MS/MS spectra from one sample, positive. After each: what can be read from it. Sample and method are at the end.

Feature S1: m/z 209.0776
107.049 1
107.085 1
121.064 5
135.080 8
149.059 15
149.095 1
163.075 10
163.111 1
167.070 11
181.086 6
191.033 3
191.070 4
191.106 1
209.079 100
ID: Ion C11H13O4+, likely [M+H]+ of C11H12O4; structure open. Observed at 166 s.
Fragment ions: 107.049 C7H7O+ | 121.064 C8H9O+ (C3H4O3 lost) | 135.080 C9H11O+ (C2H2O3 lost) | 149.059 C9H9O2+ (C2H4O2 lost) | 163.075 C10H11O2+ (CH2O2 lost) | 167.070 C9H11O3+ (C2H2O lost) | 181.086 C10H13O3+ (CO lost) | 191.070 C11H11O3+ (H2O lost) | 209.079 C11H13O4+ (precursor)

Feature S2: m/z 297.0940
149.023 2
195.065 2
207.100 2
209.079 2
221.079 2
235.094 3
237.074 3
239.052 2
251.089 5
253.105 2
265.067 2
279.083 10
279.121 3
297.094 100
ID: Ion C12H18NaO7+, likely [M+Na]+ of C12H18O7; structure open. Observed at 179 s.
Fragment ions: 149.023 C8H5O3+ | 195.065 C10H11O4+ | 235.094 C11H16NaO4+ (CH2O3 lost) | 239.052 C9H12NaO6+ (C3H6O lost) | 251.089 C11H16NaO5+ (CH2O2 lost) | 265.067 C11H14NaO6+ (CH4O lost) | 279.083 C12H16NaO6+ (H2O lost) | 297.094 C12H18NaO7+ (precursor)

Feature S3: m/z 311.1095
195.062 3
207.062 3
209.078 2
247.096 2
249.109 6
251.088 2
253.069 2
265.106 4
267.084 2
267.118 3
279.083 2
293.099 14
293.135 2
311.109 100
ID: Ranked ion formulas (unconfirmed): C13H20NaO7+ (69% of fragment height). Top candidate: [M+Na]+ of C13H20O7. If C13H20NaO7+: assigned ions: 293.099 C13H18NaO6+, 279.083 C12H16NaO6+, 251.088 C11H16NaO5+, 249.109 C12H18NaO4+, 209.078 C9H14NaO4+, 207.062 C9H12NaO4+, 195.062 C8H12NaO4+. Losses from the precursor: H2O to 293.099, CH4O to 279.083, C2H4O2 to 251.088. Observed at 185 s.

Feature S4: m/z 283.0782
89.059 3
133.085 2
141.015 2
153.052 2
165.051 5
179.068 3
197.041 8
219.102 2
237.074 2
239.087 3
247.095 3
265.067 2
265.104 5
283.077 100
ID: Ion C11H16NaO7+, likely [M+Na]+ of C11H16O7; structure open. Observed at 189 s.
Fragment ions: 89.059 C4H9O2+ | 133.085 C6H13O3+ | 141.015 C4H6NaO4+ | 153.052 C6H10NaO3+ | 165.051 C7H10NaO3+ | 179.068 C8H12NaO3+ | 197.041 C7H10NaO5+ (C4H6O2 lost) | 239.087 C10H16NaO5+ (CO2 lost) | 265.067 C11H14NaO6+ (H2O lost) | 283.077 C11H16NaO7+ (precursor)

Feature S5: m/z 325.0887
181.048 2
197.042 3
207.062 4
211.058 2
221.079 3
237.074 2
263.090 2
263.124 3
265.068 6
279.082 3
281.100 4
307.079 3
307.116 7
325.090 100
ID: Tentative composition C13H18NaO8+. Observed at 185 s.

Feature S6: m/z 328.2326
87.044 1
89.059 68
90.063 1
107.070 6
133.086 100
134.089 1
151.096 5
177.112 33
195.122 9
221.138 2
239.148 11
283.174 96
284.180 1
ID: [M+NH4]+ of C14H30O7; best candidate, uncertain: CCOCCOCCOCCOCCOCCOCCO. Observed at 158 s.
Structure candidates for C14H30O7 [M+NH4]+, most likely first: CCOCCOCCOCCOCCOCCOCCO, p=0.63 | something else, p=0.37
Fragment ions: 89.059 C4H9O2+ | 107.070 C4H11O3+ | 133.086 C6H13O3+ | 151.096 C6H15O4+ | 177.112 C8H17O4+ | 195.122 C8H19O5+ | 239.148 C10H23O6+ (C4H11NO lost) | 283.174 C12H27O7+ (C2H7N lost)

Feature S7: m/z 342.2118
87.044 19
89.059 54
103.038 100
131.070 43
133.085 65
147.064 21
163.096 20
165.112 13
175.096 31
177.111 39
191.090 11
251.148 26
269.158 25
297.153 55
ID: Tentatively CCOC(=O)COCCOCCOCCOCCOCCO or a related isomer (C14H28O8, [M+NH4]+). Observed at 160 s.
Structure candidates for C14H28O8 [M+NH4]+, most likely first: CCOC(=O)COCCOCCOCCOCCOCCO, p=0.42 | something else, p=0.58
Fragment ions: 87.044 C4H7O2+ | 89.059 C4H9O2+ | 103.038 C4H7O3+ | 131.070 C6H11O3+ | 133.085 C6H13O3+ | 147.064 C6H11O4+ | 163.096 C7H15O4+ | 165.112 C7H17O4+ | 175.096 C8H15O4+ | 177.111 C8H17O4+ | 251.148 C11H23O6+ (C3H9NO2 lost) | 269.158 C11H25O7+ (C3H7NO lost) | 297.153 C12H25O8+ (C2H7N lost)

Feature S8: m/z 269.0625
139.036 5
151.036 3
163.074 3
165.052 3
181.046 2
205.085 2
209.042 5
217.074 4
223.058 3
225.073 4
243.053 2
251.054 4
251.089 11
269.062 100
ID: Ion C10H14NaO7+, likely [M+Na]+ of C10H14O7; structure open. Observed at 130 s.

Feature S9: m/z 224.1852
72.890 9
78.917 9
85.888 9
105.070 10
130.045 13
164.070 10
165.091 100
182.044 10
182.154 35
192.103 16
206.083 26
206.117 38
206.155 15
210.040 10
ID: No confident match or formula. Observed at 166 s.

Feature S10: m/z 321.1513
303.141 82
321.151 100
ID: Tentative composition C17H22NO5+. The selected precursor is its M+1 isotope peak. Observed at 143 s.

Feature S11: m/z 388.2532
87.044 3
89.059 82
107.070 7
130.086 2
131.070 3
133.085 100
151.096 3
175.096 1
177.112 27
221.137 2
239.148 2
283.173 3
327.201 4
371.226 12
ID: [M+NH4]+ of C16H34O9, probably Octaethylene glycol, OCCOCCOCCOCCOCCOCCOCCOCCO. Likely class: Organooxygen compounds. Observed at 187 s.
Structure candidates for C16H34O9 [M+NH4]+, most likely first: Octaethylene glycol, OCCOCCOCCOCCOCCOCCOCCOCCO, p=0.89 | something else, p=0.11
Fragment ions: 89.059 C4H9O2+ from *CCOCCO | 107.070 C4H11O3+ from *OCCOCCO | 133.085 C6H13O3+ from *CCOCCOCCO | 177.112 C8H17O4+ from *CCOCCOCCOCCO | 371.226 C16H35O9+ (NH3 lost)

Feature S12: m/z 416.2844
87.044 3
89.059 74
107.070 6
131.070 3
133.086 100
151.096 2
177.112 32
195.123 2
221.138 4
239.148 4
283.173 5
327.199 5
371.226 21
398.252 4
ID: Ion C18H42NO9+, likely [M+NH4]+ of C18H38O9; structure open. Likely class: Organooxygen compounds. Observed at 187 s.
Structure candidates for C18H38O9 [M+NH4]+, most likely first: 3,6,9,12,15,18,21,24-octaoxahexacosan-1-ol, CCOCCOCCOCCOCCOCCOCCOCCOCCO, p=0.41 | something else, p=0.59
Fragment ions: 89.059 C4H9O2+ | 107.070 C4H11O3+ | 133.086 C6H13O3+ | 177.112 C8H17O4+ | 283.173 C12H27O7+ | 327.199 C14H31O8+ (C4H11NO lost) | 371.226 C16H35O9+ (C2H7N lost)

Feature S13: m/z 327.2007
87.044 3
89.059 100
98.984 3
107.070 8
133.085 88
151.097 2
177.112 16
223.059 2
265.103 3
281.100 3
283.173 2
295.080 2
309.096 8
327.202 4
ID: Likely heptaethylene glycol, OCCOCCOCCOCCOCCOCCOCCO or a close isomer (C14H30O8, [M+H]+). Observed at 173 s.
Structure candidates for C14H30O8 [M+H]+, most likely first: heptaethylene glycol, OCCOCCOCCOCCOCCOCCOCCO, p=0.42 | something else, p=0.58
Fragment ions: 89.059 C4H9O2+ | 107.070 C4H11O3+ | 133.085 C6H13O3+ | 177.112 C8H17O4+ | 327.202 C14H31O8+ (precursor)

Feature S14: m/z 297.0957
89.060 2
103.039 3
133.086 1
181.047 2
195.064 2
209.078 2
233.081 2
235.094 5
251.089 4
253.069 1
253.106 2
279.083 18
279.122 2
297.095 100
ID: Ranked ion formulas (unconfirmed): C8H18N4O6P+ (88% of fragment height). Losses from the precursor: CO2 to 253.106, CH2O2 to 251.089. Low-mass fragments fit 133.086 C6H13O3+, 103.039 C4H7O3+, 89.060 C4H9O2+. Observed at 146 s.

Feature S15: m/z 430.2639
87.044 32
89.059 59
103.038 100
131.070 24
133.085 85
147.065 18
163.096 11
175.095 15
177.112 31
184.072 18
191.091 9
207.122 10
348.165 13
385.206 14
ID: [M+NH4]+ of C18H36O10; best candidate, uncertain: CCOC(=O)COCCOCCOCCOCCOCCOCCOCCO. Likely class: Carboxylic acids and derivatives. Observed at 197 s.
Structure candidates for C18H36O10 [M+NH4]+, most likely first: CCOC(=O)COCCOCCOCCOCCOCCOCCOCCO, p=0.67 | COC(=O)CCOCCOCCOCCOCCOCCOCCOCCO, p=0.05 | something else, p=0.28
Fragment ions: 87.044 C4H7O2+ | 89.059 C4H9O2+ | 103.038 C4H7O3+ | 131.070 C6H11O3+ | 133.085 C6H13O3+ | 147.065 C6H11O4+ | 163.096 C7H15O4+ | 175.095 C8H15O4+ | 177.112 C8H17O4+ | 184.072 C9H12O4+• | 191.091 C8H15O5+ | 207.122 C9H19O5+ | 385.206 C16H33O10+ (C2H7N lost)

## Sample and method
Source given for the study: environmental samples
Mass spectrometer: LTQ Orbitrap Elite
Run details: material: sea spray aerosol on filter
Data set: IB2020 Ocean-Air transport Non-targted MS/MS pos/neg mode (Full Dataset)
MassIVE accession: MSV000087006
